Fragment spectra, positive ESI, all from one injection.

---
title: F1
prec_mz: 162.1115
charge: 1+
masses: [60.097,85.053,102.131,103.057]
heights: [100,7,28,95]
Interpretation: Tentative composition C7H16NO3+. This scan alone may not settle the call. Much of the strong signal is not assigned to this ion. Observed at 113 s.

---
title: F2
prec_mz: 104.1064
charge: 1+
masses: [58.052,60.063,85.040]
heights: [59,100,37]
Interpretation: Tentative composition C5H14NO+. Much of the strong signal is not assigned to this ion. Observed at 113 s.

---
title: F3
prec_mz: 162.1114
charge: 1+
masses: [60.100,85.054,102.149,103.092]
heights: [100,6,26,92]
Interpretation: Tentative composition C7H16NO3+. This scan alone may not settle the call. Much of the strong signal is not assigned to this ion. Observed at 112 s.

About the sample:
Sample origin: Homo sapiens
Acquired on: LTQ Orbitrap Velos (Thermo Scientific)
Study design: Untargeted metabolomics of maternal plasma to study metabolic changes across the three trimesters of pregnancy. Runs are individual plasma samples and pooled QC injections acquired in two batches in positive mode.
Material: maternal plasma
Dataset: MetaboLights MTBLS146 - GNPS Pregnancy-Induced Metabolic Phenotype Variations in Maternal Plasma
